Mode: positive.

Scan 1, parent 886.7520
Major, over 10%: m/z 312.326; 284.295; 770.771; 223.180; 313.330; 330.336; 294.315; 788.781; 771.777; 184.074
Formula: undetermined. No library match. Retention time: 19.9 min.

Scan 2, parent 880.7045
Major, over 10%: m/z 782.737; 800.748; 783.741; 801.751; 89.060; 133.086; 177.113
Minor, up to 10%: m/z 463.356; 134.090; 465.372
By mass alone: 133.086 C6H13O3+, 89.060 C4H9O2+. Possible markers: 133.086 (polyethylene glycol unit), 89.060 (polyethylene glycol unit). Formula: undetermined. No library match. Retention time: 19.8 min.

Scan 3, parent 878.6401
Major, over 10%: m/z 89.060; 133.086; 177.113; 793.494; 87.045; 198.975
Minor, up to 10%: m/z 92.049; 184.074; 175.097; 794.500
By mass alone: 133.086 C6H13O3+, 89.060 C4H9O2+, 87.045 C4H7O2+. Possible markers: 133.086 (polyethylene glycol unit), 89.060 (polyethylene glycol unit). Formula: undetermined. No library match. Retention time: 19.8 min.

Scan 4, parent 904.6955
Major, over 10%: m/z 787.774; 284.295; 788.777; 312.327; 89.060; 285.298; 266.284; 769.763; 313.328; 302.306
By mass alone: 89.060 C4H9O2+. Possible markers: 89.060 (polyethylene glycol unit). Formula: undetermined. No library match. Retention time: 19.9 min.

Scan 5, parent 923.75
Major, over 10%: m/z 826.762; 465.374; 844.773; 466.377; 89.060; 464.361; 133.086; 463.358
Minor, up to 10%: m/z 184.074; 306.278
By mass alone: 133.086 C6H13O3+, 89.060 C4H9O2+. Possible markers: 133.086 (polyethylene glycol unit), 89.060 (polyethylene glycol unit). Formula: undetermined. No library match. Retention time: 19.8 min.

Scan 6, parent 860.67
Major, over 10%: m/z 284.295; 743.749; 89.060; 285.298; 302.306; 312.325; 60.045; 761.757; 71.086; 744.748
By mass alone: 89.060 C4H9O2+, 71.086 C5H11+, 60.045 C2H6NO+. Possible markers: 89.060 (polyethylene glycol unit). Formula: undetermined. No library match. Retention time: 19.9 min.

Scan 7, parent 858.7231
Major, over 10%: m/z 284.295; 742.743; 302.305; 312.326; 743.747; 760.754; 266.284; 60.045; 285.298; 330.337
By mass alone: 60.045 C2H6NO+. Formula: undetermined. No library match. Retention time: 19.9 min.

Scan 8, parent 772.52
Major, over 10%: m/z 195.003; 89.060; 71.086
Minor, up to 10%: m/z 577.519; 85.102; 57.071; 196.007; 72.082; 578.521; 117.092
By mass alone: 89.060 C4H9O2+, 85.102 C6H13+, 72.082 C4H10N+, 71.086 C5H11+. Formula: undetermined. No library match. Retention time: 19.8 min.

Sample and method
Species: Nostoc punctiforme
Acquired on: Q Exactive
Preparation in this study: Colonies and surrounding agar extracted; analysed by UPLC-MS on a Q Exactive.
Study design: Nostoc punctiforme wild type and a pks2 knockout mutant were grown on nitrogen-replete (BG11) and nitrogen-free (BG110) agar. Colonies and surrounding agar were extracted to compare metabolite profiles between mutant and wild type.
Strain: ATCC 29133 (PCC 73102)
Genotype: wild type
Project: Nostoc punctiforme ATCC 29133
